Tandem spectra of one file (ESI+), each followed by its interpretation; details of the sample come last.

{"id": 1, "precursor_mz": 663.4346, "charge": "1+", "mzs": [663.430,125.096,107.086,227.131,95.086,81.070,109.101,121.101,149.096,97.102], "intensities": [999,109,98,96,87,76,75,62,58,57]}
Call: Fragments with one fitting formula: 125.096 C8H13O+, 121.101 C9H13+, 109.101 C8H13+, 107.086 C8H11+, 97.102 C7H13+, 95.086 C7H11+, 81.070 C6H9+. Observed at 5.1 min.

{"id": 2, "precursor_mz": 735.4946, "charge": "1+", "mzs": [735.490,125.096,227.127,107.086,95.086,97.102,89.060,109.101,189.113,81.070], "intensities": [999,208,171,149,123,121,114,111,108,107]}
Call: Fragments with one fitting formula: 125.096 C8H13O+, 109.101 C8H13+, 107.086 C8H11+, 97.102 C7H13+, 95.086 C7H11+, 89.060 C4H9O2+, 81.070 C6H9+. Observed at 5.1 min.

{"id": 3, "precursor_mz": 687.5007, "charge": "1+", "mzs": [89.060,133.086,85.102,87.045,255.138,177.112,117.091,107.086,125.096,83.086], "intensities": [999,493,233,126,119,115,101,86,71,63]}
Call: Fragments with one fitting formula: 133.086 C6H13O3+, 125.096 C8H13O+, 117.091 C6H13O2+, 107.086 C8H11+, 89.060 C4H9O2+, 87.045 C4H7O2+, 85.102 C6H13+, 83.086 C6H11+. Ranked ion formulas (unconfirmed): C38H71O10+ (score 0.17, explains 90%). Observed at 5.2 min.

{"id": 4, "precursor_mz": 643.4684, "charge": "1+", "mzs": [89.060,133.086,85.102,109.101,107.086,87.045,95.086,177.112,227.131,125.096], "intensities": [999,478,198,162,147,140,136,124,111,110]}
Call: Fragments with one fitting formula: 133.086 C6H13O3+, 125.096 C8H13O+, 109.101 C8H13+, 107.086 C8H11+, 95.086 C7H11+, 89.060 C4H9O2+, 87.045 C4H7O2+, 85.102 C6H13+. Observed at 5.2 min.

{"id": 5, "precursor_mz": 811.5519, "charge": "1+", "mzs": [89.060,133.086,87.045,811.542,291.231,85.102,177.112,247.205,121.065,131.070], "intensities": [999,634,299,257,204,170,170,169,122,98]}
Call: Fragments with one fitting formula: 133.086 C6H13O3+, 131.070 C6H11O3+, 121.065 C8H9O+, 89.060 C4H9O2+, 87.045 C4H7O2+, 85.102 C6H13+. Observed at 5.4 min.

{"id": 6, "precursor_mz": 854.5827, "charge": "1+", "mzs": [89.060,133.086,87.045,291.231,247.205,177.112,85.102,131.070,121.065,147.080], "intensities": [999,700,337,239,206,186,181,112,110,105], "annotation": ["C4H9O2+","C6H13O3+","C4H7O2+","C19H31O2+","C17H27O+","C8H17O4+","C6H13+","C6H11O3+","C8H9O+","C10H11O+"]}
Call: Tentatively CCCCCCCCCc1ccc(OCCOCCOCCOCCOCCOCCOCCOCCOCCOCCOCCOCCOCCOCCO)cc1 or a related isomer (C43H80O15, [M+NH4]+). Estimated probability 0.52. Observed at 5.4 min.
Candidates for C43H80O15 [M+NH4]+, with the chance of each: CCCCCCCCCc1ccc(OCCOCCOCCOCCOCCOCCOCCOCCOCCOCCOCCOCCOCCOCCO)cc1, p=33%; CCC(C)CCC(CC)c1ccc(OCCOCCOCCOCCOCCOCCOCCOCCOCCOCCOCCOCCOCCOCCO)cc1, p=6%; CCCCCCC(C)(C)c1ccc(OCCOCCOCCOCCOCCOCCOCCOCCOCCOCCOCCOCCOCCOCCO)cc1, p=4%; something else, p=57%

{"id": 7, "precursor_mz": 525.4003, "charge": "1+", "mzs": [89.060,227.200,133.086,85.102,177.112,228.204,87.045,117.091,90.063,97.102], "intensities": [999,934,524,210,132,105,73,50,48,46], "annotation": ["C4H9O2+","C14H27O2+","C6H13O3+","C6H13+","C8H17O4+","","C4H7O2+","C6H13O2+","","C7H13+"]}
Call: Likely formula C27H56O9 ([M+H]+, ion C27H57O9+). Estimated probability 0.76. Observed at 5.4 min.
Candidates for C27H56O9 [M+H]+, with the chance of each: CCCCCCCCCCCOCCOCCOCCOCCOCCOCCOCCOCCO, p=28%; something else, p=72%

{"id": 8, "precursor_mz": 705.4786, "charge": "1+", "mzs": [89.060,133.086,87.045,291.231,247.205,85.102,121.065,177.112,147.080,165.091], "intensities": [999,613,288,230,191,187,177,146,101,90], "annotation": ["C4H9O2+","C6H13O3+","C4H7O2+","C19H31O2+","C17H27O+","C6H13+","C8H9O+","C8H17O4+","C10H11O+","C10H13O2+"]}
Call: Tentatively CCCCCCCCCc1ccc(OCCOCCOCCOCCOCCOCCOCCOCCOCCOCCOCCO)cc1 or a related isomer (C37H68O12, [M+H]+). Estimated probability 0.52. Observed at 5.4 min.
Candidates for C37H68O12 [M+H]+, with the chance of each: CCCCCCCCCc1ccc(OCCOCCOCCOCCOCCOCCOCCOCCOCCOCCOCCO)cc1, p=38%; CCCCCCC(C)(C)c1ccc(OCCOCCOCCOCCOCCOCCOCCOCCOCCOCCOCCO)cc1, p=4%; CCC(C)CCC(CC)c1ccc(OCCOCCOCCOCCOCCOCCOCCOCCOCCOCCOCCO)cc1, p=3%; something else, p=55%

{"id": 9, "precursor_mz": 393.3205, "charge": "1+", "mzs": [89.060,133.086,227.200,85.102,239.149,177.112,90.063,195.123,151.096,149.023], "intensities": [999,453,274,200,114,73,54,45,39,38], "annotation": ["","","","C6H13+","C10H23O6+","","","C8H19O5+","",""]}
Call: Tentatively 2-[2-[2-[2-(2-undecoxyethoxy)ethoxy]ethoxy]ethoxy]ethanol, CCCCCCCCCCCOCCOCCOCCOCCOCCO or a related isomer (C21H44O6, [M+H]+). Estimated probability 0.51. Observed at 5.4 min.
Candidates for C21H44O6 [M+H]+, with the chance of each: 2-[2-[2-[2-(2-undecoxyethoxy)ethoxy]ethoxy]ethoxy]ethanol, CCCCCCCCCCCOCCOCCOCCOCCOCCO, p=51%; CCCCCCCCC(C)COCCOCCOCCOCCOCCO, p=4%; CCCCCCCC(C)CCOCCOCCOCCOCCOCCO, p=3%; CCCCCCC(C)CCCOCCOCCOCCOCCOCCO, p=3%; something else, p=39%

{"id": 10, "precursor_mz": 529.3740, "charge": "1+", "mzs": [89.060,133.086,121.065,85.102,165.091,291.231,247.205,177.112,87.045,147.080], "intensities": [999,594,347,221,212,203,199,135,120,102], "annotation": ["","","C8H9O+","C6H13+","C10H13O2+","C19H31O2+","C17H27O+","","C4H7O2+","C10H11O+"]}
Call: Likely formula C29H52O8 ([M+H]+, ion C29H53O8+). Estimated probability 0.98. Observed at 5.4 min.
Candidates for C29H52O8 [M+H]+, with the chance of each: CCCCCCCCCc1ccc(OCCOCCOCCOCCOCCOCCOCCO)cc1, p=22%; CCCCCCC(C)(C)c1ccc(OCCOCCOCCOCCOCCOCCOCCO)cc1, p=15%; something else, p=63%

{"id": 11, "precursor_mz": 305.2682, "charge": "1+", "mzs": [89.060,151.096,149.023,85.102,133.086,95.086,81.070,107.071,121.101,109.102], "intensities": [999,318,209,203,180,95,74,66,62,58], "annotation": ["","C6H15O4+","","C6H13+","","C7H11+","C6H9+","C4H11O3+","C9H13+","C8H13+"]}
Call: Tentatively 2-[2-(2-undecoxyethoxy)ethoxy]ethanol, CCCCCCCCCCCOCCOCCOCCO or a related isomer (C17H36O4, [M+H]+). Estimated probability 0.50. Observed at 5.5 min.
Candidates for C17H36O4 [M+H]+, with the chance of each: 2-[2-(2-undecoxyethoxy)ethoxy]ethanol, CCCCCCCCCCCOCCOCCOCCO, p=36%; something else, p=64%

{"id": 12, "precursor_mz": 820.6006, "charge": "1+", "mzs": [89.060,133.086,85.102,177.112,87.045,117.091,257.247,131.070,90.064,97.102], "intensities": [999,533,171,171,152,115,51,47,46,41], "annotation": ["C4H9O2+","C6H13O3+","C6H13+","C8H17O4+","C4H7O2+","C6H13O2+","C16H33O2+","C6H11O3+","","C7H13+"]}
Call: Likely formula C40H82O15 ([M+NH4]+, ion C40H86NO15+). Estimated probability 0.85. Observed at 5.5 min.
Candidates for C40H82O15 [M+NH4]+, with the chance of each: CCCCCCCCCCCCOCCOCCOCCOCCOCCOCCOCCOCCOCCOCCOCCOCCOCCOCCO, p=30%; something else, p=70%

{"id": 13, "precursor_mz": 732.5472, "charge": "1+", "mzs": [89.060,133.086,177.112,85.102,87.045,117.091,257.247,90.063,97.102,134.089], "intensities": [999,539,189,173,114,102,59,47,43,39], "annotation": ["C4H9O2+","C6H13O3+","C8H17O4+","C6H13+","C4H7O2+","C6H13O2+","C16H33O2+","","C7H13+",""]}
Call: Tentatively CCCCCCCCCCCCOCCOCCOCCOCCOCCOCCOCCOCCOCCOCCOCCOCCO or a related isomer (C36H74O13, [M+NH4]+). Likely class: Organooxygen compounds. Estimated probability 0.55. Observed at 5.5 min.
Candidates for C36H74O13 [M+NH4]+, with the chance of each: CCCCCCCCCCCCOCCOCCOCCOCCOCCOCCOCCOCCOCCOCCOCCOCCO, p=55%; something else, p=45%

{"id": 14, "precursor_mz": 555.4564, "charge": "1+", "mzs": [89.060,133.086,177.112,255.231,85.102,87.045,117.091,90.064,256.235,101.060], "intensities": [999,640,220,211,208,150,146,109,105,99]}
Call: Fragments with one fitting formula: 133.086 C6H13O3+, 117.091 C6H13O2+, 101.060 C5H9O2+, 89.060 C4H9O2+, 87.045 C4H7O2+, 85.102 C6H13+. Observed at 5.6 min.

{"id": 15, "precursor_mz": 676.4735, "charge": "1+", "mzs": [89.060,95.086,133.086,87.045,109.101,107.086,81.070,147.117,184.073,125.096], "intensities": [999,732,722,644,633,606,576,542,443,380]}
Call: Fragments with one fitting formula: 147.117 C11H15+, 133.086 C6H13O3+, 125.096 C8H13O+, 109.101 C8H13+, 107.086 C8H11+, 95.086 C7H11+, 89.060 C4H9O2+, 87.045 C4H7O2+, 81.070 C6H9+. Observed at 5.7 min.

{"id": 16, "precursor_mz": 892.6570, "charge": "1+", "mzs": [89.060,133.086,87.045,177.112,85.102,117.091,97.102,131.070,90.063,285.278], "intensities": [999,545,177,165,157,122,46,45,45,43], "annotation": ["C4H9O2+","C6H13O3+","C4H7O2+","C8H17O4+","C6H13+","C6H13O2+","C7H13+","C6H11O3+","","C18H37O2+"]}
Call: Tentatively CCCCCCCCCCCCCCOCCOCCOCCOCCOCCOCCOCCOCCOCCOCCOCCOCCOCCOCCOCCO or a related isomer (C44H90O16, [M+NH4]+). Estimated probability 0.52. Observed at 5.7 min.
Candidates for C44H90O16 [M+NH4]+, with the chance of each: CCCCCCCCCCCCCCOCCOCCOCCOCCOCCOCCOCCOCCOCCOCCOCCOCCOCCOCCOCCO, p=33%; something else, p=67%

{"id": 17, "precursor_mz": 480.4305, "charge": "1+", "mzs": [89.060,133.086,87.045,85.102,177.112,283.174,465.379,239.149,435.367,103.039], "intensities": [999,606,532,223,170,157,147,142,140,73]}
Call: Fragments with one fitting formula: 133.086 C6H13O3+, 103.039 C4H7O3+, 89.060 C4H9O2+, 87.045 C4H7O2+, 85.102 C6H13+. Observed at 5.8 min.

{"id": 18, "precursor_mz": 686.5414, "charge": "1+", "mzs": [89.060,133.086,177.112,85.102,117.091,87.045,97.102,299.294,83.086,669.515], "intensities": [999,593,186,167,99,99,58,50,49,43], "annotation": ["C4H9O2+","C6H13O3+","C8H17O4+","C6H13+","C6H13O2+","C4H7O2+","C7H13+","C19H39O2+","C6H11+","C35H73O11+ loss of NH3"]}
Call: Tentatively CCCCCCCCCCCCCCCOCCOCCOCCOCCOCCOCCOCCOCCOCCOCCO or a related isomer (C35H72O11, [M+NH4]+). Estimated probability 0.62. Observed at 5.9 min.
Candidates for C35H72O11 [M+NH4]+, with the chance of each: CCCCCCCCCCCCCCCOCCOCCOCCOCCOCCOCCOCCOCCOCCOCCO, p=62%; something else, p=38%

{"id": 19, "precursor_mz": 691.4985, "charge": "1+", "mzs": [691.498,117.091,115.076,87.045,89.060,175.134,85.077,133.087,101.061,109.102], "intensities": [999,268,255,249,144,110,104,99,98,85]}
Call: Fragments with one fitting formula: 117.091 C6H13O2+, 115.076 C6H11O2+, 101.061 C5H9O2+, 89.060 C4H9O2+, 87.045 C4H7O2+, 85.077 C4H9N2+. Observed at 5.9 min.

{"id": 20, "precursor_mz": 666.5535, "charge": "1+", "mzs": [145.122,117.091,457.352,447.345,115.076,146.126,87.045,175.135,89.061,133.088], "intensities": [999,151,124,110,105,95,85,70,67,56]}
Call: Fragments with one fitting formula: 117.091 C6H13O2+, 115.076 C6H11O2+, 87.045 C4H7O2+. Observed at 6.1 min.

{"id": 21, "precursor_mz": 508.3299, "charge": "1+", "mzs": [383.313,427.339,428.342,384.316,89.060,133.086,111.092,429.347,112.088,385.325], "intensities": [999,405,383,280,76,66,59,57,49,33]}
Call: Fragments with one fitting formula: 133.086 C6H13O3+, 111.092 C6H11N2+, 89.060 C4H9O2+. Observed at 6.2 min.

{"id": 22, "precursor_mz": 466.4117, "charge": "1+", "mzs": [89.060,133.086,239.153,85.102,449.383,87.045,177.115,180.992,151.097,83.087], "intensities": [999,554,225,195,169,108,93,67,52,36], "annotation": ["","","","C6H13+","C25H53O6+ loss of NH3","","","","C6H15O4+",""]}
Call: Tentatively CCCCCCCCCCCCCCCOCCOCCOCCOCCOCCO or a related isomer (C25H52O6, [M+NH4]+). Estimated probability 0.53. Observed at 6.3 min.
Candidates for C25H52O6 [M+NH4]+, with the chance of each: CCCCCCCCCCCCCCCOCCOCCOCCOCCOCCO, p=53%; something else, p=47%

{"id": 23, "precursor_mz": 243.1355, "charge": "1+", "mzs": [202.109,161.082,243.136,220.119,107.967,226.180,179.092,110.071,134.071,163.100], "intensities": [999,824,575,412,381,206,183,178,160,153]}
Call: The ion is C12H15N6+. Another ion of the same compound would help confirm this. Observed at 7.5 min.

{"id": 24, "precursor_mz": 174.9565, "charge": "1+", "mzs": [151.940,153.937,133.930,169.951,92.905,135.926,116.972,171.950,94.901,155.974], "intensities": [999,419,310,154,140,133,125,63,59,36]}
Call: Likely inorganic or metal-containing ion. Estimated probability 0.80. Observed at 7.8 min.

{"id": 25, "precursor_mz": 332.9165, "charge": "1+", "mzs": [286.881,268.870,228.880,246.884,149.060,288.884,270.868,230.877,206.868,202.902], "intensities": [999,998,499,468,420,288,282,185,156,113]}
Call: Likely inorganic or metal-containing ion. Estimated probability 0.80. Observed at 7.8 min.

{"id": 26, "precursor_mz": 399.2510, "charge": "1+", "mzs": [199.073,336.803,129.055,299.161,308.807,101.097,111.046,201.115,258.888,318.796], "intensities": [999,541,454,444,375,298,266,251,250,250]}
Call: Tentatively Tri(butoxyethyl)phosphate, CCCCOCCOP(=O)(OCCOCCCC)OCCOCCCC (C18H39O7P, [M+H]+). Observed at 7.9 min.

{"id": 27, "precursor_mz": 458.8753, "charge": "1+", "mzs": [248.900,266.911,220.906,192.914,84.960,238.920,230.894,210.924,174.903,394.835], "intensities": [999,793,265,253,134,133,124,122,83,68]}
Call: Likely inorganic or metal-containing ion. Estimated probability 0.80. Observed at 7.9 min.

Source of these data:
Species named by the depositors: Bike
Mass spectrometer: Q Exactive
Preparation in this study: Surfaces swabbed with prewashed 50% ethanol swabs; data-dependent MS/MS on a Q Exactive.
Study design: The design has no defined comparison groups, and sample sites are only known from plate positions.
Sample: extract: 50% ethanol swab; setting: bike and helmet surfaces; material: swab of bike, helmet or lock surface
Study: Wide MS Course Human Habitat Group 1
MassIVE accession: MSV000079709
